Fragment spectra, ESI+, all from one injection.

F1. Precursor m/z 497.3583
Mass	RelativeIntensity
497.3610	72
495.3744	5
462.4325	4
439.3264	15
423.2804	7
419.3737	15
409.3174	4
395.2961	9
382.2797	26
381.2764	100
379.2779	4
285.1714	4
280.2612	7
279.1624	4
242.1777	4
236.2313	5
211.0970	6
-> C30H50NaO4+; most likely C30H50O4 as [M+Na]+. No structure assigned. This scan alone may not settle the call. Retention time: 7.9 min.
Peak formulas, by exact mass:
  497.3610 = C30H50NaO4+ (precursor)
  395.2961 = C27H39O2+
  381.2764 = C24H38NaO2+
  211.0970 = C11H15O4+

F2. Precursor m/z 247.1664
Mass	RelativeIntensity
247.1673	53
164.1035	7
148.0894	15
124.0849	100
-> Ion formula probably C12H19N6+. This scan alone may not settle the call. Much of the strong signal is not assigned to this ion. Retention time: 7.8 min.

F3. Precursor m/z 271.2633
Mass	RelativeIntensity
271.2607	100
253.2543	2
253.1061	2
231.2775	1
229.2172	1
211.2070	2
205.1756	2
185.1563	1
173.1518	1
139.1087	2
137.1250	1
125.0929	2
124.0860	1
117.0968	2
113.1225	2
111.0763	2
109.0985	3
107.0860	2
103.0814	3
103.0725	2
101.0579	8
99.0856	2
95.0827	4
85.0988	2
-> C17H35O2+; most likely C17H34O2 as [M+H]+. No structure assigned. Retention time: 7.8 min.

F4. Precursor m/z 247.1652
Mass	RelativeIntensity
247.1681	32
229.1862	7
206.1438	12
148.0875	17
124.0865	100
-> Ion formula probably C12H19N6+. This scan alone may not settle the call. Retention time: 7.9 min.
Peak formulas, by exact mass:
  247.1681 = C12H19N6+ (precursor)
  148.0875 = C8H10N3+ (C4H9N3 lost)
  124.0865 = C6H10N3+

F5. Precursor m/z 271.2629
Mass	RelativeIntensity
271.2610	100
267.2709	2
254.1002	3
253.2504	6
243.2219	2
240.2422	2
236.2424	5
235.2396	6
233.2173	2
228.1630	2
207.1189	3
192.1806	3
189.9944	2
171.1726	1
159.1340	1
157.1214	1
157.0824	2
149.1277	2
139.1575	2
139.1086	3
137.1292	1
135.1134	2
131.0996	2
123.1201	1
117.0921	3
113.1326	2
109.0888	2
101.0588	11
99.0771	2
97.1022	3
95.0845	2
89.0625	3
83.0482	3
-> Composition C17H35O2+; not identified further. Retention time: 7.9 min.

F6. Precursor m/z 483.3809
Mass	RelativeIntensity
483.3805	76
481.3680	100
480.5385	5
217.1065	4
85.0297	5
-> Ion formula probably C30H52NaO3+. This scan alone may not settle the call. Retention time: 7.8 min.

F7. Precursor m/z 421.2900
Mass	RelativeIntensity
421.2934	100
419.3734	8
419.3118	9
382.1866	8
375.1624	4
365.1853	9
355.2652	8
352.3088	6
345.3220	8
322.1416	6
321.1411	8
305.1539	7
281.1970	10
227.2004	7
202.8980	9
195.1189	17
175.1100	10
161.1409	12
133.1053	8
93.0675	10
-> Ion formula probably C23H42NaO5+. This ion alone may not settle the call. Retention time: 7.9 min.

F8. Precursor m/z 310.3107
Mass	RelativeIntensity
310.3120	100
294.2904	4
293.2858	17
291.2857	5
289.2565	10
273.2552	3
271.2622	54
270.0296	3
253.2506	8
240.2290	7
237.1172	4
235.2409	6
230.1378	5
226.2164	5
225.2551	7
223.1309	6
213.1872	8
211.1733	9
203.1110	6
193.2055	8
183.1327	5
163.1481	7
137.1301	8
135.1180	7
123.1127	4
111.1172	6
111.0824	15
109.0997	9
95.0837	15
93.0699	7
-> Ion formula probably C20H40NO+. This scan alone may not settle the call. Retention time: 7.9 min.

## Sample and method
Source: Homo sapiens
Instrument: maXis
Preparation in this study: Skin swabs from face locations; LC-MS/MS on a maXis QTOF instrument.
This injection: time: day 14, 4 hours after use; treatment: Colgate facial cleanser; material: facial skin swab
Study: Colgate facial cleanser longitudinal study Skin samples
